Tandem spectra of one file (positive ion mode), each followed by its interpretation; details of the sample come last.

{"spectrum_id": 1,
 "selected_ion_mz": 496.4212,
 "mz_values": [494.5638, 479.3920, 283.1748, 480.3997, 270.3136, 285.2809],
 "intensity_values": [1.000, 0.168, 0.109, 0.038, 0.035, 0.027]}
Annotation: Ion C26H58NO7+, likely [M+NH4]+ of C26H54O7; structure open. Some main peaks are unassigned, so the spectrum may be mixed. tR 1832 s.

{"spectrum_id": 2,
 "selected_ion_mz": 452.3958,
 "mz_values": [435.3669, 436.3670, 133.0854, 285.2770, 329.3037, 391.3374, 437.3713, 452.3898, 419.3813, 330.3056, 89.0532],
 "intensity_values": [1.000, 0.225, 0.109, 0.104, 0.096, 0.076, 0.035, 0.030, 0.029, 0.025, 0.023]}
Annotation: Ion formula probably C24H54NO6+. Class: Organooxygen compounds. A better scan would help confirm this. Estimated probability 0.79. tR 1838 s.
Assigned peaks: 435.3669 = C24H51O6+; 436.3670 = C23H50NO6+; 452.3898 = precursor

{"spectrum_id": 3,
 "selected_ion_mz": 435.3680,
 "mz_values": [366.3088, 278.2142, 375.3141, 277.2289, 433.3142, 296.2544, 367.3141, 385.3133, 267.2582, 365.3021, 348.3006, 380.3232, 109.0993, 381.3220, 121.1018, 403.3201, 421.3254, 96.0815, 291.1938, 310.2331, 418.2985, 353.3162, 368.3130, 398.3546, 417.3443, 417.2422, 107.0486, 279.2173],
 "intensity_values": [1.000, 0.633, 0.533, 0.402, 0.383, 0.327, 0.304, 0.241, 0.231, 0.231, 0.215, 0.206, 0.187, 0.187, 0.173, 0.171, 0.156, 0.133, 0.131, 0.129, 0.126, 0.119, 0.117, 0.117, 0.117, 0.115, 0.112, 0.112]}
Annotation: Ion formula probably C24H51O6+. This ion alone may not settle the call. Some main peaks are unassigned, so the spectrum may be mixed. tR 1838 s.

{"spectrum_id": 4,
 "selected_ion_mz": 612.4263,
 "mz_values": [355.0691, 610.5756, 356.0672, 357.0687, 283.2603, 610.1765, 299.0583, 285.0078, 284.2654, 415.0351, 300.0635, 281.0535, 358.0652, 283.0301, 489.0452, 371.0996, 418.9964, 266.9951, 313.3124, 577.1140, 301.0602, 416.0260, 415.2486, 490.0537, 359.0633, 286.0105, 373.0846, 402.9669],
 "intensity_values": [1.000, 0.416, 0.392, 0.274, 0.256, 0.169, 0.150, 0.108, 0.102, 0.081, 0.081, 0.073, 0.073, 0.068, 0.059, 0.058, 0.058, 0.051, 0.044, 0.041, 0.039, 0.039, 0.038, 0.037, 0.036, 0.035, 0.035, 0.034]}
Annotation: Reads as siloxane background ion. Estimated probability 0.95. tR 1842 s.

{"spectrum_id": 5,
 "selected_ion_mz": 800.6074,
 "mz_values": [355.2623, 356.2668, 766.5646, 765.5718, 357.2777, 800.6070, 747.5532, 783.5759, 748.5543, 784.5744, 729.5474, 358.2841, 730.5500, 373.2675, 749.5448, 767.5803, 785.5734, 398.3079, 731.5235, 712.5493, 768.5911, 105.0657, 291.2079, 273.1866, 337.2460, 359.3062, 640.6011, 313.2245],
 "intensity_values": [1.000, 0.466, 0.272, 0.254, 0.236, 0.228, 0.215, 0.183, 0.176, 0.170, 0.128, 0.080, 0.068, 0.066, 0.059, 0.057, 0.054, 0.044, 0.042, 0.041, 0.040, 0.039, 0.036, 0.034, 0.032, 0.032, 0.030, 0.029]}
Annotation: Ion formula probably C48H82NO8+. A better scan would help confirm this. Estimated probability 0.72. tR 1842 s.
Assigned peaks: 355.2623 = C24H35O2+; 357.2777 = C24H37O2+; 398.3079 = C26H40NO2+; 712.5493 = C44H74NO6+; 729.5474 = C48H73O5+; 747.5532 = C48H75O6+; 748.5543 = C47H74NO6+; 765.5718 = C48H77O7+; 766.5646 = C47H76NO7+; 783.5759 = C48H79O8+; 784.5744 = C47H78NO8+; 800.6070 = precursor

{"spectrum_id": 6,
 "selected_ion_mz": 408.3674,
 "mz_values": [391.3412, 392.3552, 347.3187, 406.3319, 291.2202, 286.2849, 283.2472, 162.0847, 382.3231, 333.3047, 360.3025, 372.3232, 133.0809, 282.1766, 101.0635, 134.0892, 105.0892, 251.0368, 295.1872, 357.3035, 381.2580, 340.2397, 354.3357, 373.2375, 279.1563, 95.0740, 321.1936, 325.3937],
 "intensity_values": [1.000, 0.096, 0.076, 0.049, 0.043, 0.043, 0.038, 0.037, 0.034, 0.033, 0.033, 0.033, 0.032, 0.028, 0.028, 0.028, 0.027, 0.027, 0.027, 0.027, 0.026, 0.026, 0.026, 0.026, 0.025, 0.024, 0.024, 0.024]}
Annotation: Ion C22H50NO5+, likely [M+NH4]+ of C22H46O5; structure open. Class: Organooxygen compounds. A better scan would help confirm this. Estimated probability 0.85. tR 1846 s.
Assigned peaks: 347.3187 = C20H43O4+; 391.3412 = C22H47O5+
Structure candidates for C22H46O5 [M+NH4]+, most likely first: 0.39 2-[2-[2-(2-tetradecoxyethoxy)ethoxy]ethoxy]ethanol, CCCCCCCCCCCCCCOCCOCCOCCOCCO; 0.61 none of these

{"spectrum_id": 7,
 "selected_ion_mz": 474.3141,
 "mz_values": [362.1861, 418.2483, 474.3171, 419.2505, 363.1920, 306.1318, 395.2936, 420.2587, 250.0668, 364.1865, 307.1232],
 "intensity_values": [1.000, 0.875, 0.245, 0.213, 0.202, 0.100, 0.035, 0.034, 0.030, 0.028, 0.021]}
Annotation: Ion formula probably C28H45NO3P+. Estimated probability 0.53. tR 1850 s.
Assigned peaks: 362.1861 = C20H29NO3P+; 418.2483 = C24H37NO3P+; 474.3171 = precursor
Structure candidates for C28H44NO3P [M+H]+, most likely first: 0.13 CC(C)(C)c1ccc(OP(N)(=O)Oc2ccc(C(C)(C)C)cc2C(C)(C)C)c(C(C)(C)C)c1 (in silico); 0.87 none of these

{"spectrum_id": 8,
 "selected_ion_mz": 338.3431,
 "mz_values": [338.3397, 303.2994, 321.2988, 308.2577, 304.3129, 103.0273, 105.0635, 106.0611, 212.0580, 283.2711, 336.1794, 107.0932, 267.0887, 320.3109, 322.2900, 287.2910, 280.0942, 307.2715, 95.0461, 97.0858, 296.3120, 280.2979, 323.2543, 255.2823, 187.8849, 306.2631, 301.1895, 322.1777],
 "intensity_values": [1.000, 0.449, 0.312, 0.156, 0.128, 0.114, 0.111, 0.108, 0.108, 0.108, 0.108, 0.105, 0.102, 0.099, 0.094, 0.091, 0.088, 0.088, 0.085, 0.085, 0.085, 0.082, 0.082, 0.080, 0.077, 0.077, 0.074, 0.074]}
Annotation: Ion formula probably C22H44NO+. A better scan would help confirm this. Some main peaks are unassigned, so the spectrum may be mixed. tR 1850 s.

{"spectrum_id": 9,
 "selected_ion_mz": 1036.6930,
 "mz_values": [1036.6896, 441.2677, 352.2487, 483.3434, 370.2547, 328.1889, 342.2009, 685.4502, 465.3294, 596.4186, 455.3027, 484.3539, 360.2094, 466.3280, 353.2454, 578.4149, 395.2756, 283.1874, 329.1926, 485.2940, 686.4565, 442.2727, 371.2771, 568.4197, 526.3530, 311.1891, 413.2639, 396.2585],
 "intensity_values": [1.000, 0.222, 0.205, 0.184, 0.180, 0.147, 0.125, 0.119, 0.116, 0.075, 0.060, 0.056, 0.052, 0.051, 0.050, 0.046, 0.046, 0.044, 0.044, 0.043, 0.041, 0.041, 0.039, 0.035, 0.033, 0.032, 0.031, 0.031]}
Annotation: Tentatively Pumilacidin B, CC(C)CCCCCCCCCC1CC(=O)NC(CCC(=O)O)C(=O)NC(CC(C)C)C(=O)NC(CC(C)C)C(=O)NC(CC(C)C)C(=O)NC(CC(=O)O)C(=O)NC(CC(C)C)C(=O)NC(C(C)C)C(=O)O1 or a related isomer (C53H93N7O13, [M+H]+). Estimated probability 0.51. tR 1862 s.
Assigned peaks: 311.1891 = C18H23N4O+; 1036.6896 = precursor

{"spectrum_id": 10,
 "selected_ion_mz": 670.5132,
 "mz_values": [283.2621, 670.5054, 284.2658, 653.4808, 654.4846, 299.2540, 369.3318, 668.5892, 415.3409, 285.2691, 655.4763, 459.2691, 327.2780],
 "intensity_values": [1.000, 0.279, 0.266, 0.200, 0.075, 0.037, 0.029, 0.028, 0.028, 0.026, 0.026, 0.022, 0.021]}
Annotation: Tentatively CCCCCCCCCCCCCCCC(=O)OCCOCCOCCOCCOCCOCCOCCOCCOCCO or a related isomer (C34H68O11, [M+NH4]+). Class: Fatty Acyls. Estimated probability 0.69. tR 1868 s.
Assigned peaks: 283.2621 = C18H35O2+; 653.4808 = C34H69O11+; 670.5054 = precursor
Structure candidates for C34H68O11 [M+NH4]+, most likely first: 0.69 CCCCCCCCCCCCCCCC(=O)OCCOCCOCCOCCOCCOCCOCCOCCOCCO; 0.31 none of these

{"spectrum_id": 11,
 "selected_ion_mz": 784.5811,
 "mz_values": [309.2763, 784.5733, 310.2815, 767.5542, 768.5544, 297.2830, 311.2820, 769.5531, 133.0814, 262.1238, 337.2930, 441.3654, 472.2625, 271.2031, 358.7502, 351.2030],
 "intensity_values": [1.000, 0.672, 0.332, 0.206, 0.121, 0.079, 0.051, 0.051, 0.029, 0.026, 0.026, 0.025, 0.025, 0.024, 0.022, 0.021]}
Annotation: Ion C40H82NO13+, likely [M+NH4]+ of C40H78O13; structure open. Estimated probability 0.78. tR 1878 s.
Assigned peaks: 309.2763 = C20H37O2+; 767.5542 = C40H79O13+; 768.5544 = C39H78NO13+; 784.5733 = precursor
Structure candidates for C40H78O13 [M+NH4]+, most likely first: 0.20 CCCCCCCCC=CCCCCCCCC(=O)OCCOCCOCCOCCOCCOCCOCCOCCOCCOCCOCCO (in silico); 0.80 none of these

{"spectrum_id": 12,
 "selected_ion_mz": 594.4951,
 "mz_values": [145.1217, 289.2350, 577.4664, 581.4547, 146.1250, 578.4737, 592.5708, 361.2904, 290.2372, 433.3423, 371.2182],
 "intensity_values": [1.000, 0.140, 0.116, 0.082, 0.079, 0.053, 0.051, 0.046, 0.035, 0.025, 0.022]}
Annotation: Ion C32H68NO8+, likely [M+NH4]+ of C32H64O8; structure open. Class: Organooxygen compounds. Estimated probability 0.90. tR 1909 s.
Assigned peaks: 145.1217 = C8H17O2+; 289.2350 = C16H33O4+; 577.4664 = C32H65O8+
Structure candidates for C32H64O8 [M+NH4]+, most likely first: 0.38 1,6,11,16,21,26,31,36-octaoxacyclotetracontane, C1CCOCCCCOCCCCOCCCCOCCCCOCCCCOCCCCOCCCCOC1; 0.62 none of these

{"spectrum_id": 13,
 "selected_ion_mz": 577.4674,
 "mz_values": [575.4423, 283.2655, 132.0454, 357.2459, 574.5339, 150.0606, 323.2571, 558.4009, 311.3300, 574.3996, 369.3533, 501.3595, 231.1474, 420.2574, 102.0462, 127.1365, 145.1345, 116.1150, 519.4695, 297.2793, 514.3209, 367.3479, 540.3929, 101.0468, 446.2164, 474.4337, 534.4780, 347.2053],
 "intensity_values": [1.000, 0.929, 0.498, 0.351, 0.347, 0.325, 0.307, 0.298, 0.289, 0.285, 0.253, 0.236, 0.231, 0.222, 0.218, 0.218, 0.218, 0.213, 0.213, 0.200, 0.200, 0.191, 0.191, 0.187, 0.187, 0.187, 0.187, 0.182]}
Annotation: Ion formula probably C32H65O8+. This ion alone may not settle the call. tR 1910 s.

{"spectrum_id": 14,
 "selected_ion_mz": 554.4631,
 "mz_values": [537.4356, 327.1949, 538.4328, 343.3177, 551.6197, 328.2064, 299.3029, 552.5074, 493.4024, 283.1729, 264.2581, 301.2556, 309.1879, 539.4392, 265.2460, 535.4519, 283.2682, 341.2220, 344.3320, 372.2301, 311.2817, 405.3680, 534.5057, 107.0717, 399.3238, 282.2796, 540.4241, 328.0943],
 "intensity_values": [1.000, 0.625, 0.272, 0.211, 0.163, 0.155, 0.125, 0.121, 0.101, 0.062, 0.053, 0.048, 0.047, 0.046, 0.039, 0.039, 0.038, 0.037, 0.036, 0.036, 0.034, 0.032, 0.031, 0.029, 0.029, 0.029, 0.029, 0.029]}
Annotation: Ion formula probably C29H64NO8+. A better scan would help confirm this. tR 1914 s.

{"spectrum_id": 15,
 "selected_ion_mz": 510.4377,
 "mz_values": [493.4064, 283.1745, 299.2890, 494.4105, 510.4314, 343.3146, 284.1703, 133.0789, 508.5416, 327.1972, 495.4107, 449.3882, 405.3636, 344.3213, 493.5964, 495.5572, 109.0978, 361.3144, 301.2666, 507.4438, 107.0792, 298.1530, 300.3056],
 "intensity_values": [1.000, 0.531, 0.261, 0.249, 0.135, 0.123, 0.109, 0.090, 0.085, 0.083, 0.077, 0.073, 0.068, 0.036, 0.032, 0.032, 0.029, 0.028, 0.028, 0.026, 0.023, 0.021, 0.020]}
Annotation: Tentatively CCCCCCCCCCCCCCCOCCOCCOCCOCCOCCOCCO or a related isomer (C27H56O7, [M+NH4]+). Class: Organooxygen compounds. Estimated probability 0.57. tR 1915 s.
Assigned peaks: 283.1745 = C12H27O7+; 284.1703 = C11H26NO7+; 449.3882 = C25H53O6+; 493.4064 = C27H57O7+; 510.4314 = precursor
Structure candidates for C27H56O7 [M+NH4]+, most likely first: 0.57 CCCCCCCCCCCCCCCOCCOCCOCCOCCOCCOCCO; 0.43 none of these

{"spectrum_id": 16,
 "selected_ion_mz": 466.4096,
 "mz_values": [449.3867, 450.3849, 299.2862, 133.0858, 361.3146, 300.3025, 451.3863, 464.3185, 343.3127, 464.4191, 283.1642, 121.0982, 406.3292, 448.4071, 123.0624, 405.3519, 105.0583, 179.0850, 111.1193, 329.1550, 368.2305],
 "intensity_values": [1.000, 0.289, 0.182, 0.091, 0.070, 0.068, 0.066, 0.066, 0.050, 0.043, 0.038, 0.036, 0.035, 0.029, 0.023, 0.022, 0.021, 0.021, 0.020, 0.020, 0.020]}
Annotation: Ion C25H56NO6+, likely [M+NH4]+ of C25H52O6; structure open. A better scan would help confirm this. Estimated probability 0.86. tR 1919 s.
Assigned peaks: 449.3867 = C25H53O6+
Structure candidates for C25H52O6 [M+NH4]+, most likely first: 0.46 CCCCCCCCCCCCCCCOCCOCCOCCOCCOCCO; 0.54 none of these

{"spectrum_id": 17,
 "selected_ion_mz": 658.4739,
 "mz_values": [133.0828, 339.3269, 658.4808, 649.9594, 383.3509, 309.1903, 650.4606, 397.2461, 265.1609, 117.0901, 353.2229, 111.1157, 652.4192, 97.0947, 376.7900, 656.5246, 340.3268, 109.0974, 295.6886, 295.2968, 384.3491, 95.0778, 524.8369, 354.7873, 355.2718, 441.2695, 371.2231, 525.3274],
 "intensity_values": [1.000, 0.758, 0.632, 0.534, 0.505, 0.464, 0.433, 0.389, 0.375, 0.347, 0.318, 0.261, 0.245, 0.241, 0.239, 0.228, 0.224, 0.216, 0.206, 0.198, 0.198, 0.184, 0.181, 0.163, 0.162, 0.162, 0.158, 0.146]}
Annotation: Ion formula probably C32H68NO12+. Some main peaks are unassigned, so the spectrum may be mixed. tR 1923 s.

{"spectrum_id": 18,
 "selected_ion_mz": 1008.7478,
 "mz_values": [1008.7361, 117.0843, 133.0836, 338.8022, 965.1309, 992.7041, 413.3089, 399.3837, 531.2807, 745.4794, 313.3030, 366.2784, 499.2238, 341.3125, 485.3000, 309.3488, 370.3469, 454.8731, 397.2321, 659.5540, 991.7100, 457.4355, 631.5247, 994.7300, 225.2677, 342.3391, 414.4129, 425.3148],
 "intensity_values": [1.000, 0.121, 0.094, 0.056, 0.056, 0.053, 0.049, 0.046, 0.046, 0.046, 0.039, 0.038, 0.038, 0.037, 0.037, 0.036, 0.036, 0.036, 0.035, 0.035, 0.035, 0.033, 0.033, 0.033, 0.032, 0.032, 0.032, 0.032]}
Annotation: Ion formula probably C50H106NO18+. A better scan would help confirm this. tR 1942 s.

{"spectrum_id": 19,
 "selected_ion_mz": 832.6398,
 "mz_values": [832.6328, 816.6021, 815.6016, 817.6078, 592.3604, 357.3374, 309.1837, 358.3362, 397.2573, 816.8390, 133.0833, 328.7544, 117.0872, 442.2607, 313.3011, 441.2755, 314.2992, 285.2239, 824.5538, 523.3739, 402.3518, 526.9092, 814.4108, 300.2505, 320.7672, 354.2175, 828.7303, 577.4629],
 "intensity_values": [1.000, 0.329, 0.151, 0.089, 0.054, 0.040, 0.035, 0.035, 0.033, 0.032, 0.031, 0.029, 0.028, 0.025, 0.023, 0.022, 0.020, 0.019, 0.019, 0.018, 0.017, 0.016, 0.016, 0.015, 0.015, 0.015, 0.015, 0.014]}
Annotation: Ion formula probably C42H90NO14+. A better scan would help confirm this. Estimated probability 0.79. tR 1956 s.
Assigned peaks: 285.2239 = C20H29O+; 309.1837 = C21H25O2+; 357.3374 = C22H45O3+; 397.2573 = C22H37O6+; 592.3604 = C25H54NO14+; 816.6021 = C41H86NO14+; 832.6328 = precursor

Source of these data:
The study covers: Salinispora, Pseudomonas stutzeri, Pseudomonas plecoglossicida, Bacillus velezensis
Acquired on: micrOTOF-Q II
Preparation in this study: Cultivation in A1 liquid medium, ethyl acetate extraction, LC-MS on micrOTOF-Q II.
This injection: medium: A1 liquid medium; material: culture extract; extract: ethyl acetate
Study: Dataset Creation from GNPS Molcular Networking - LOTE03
Keywords: Marine, Bacteria
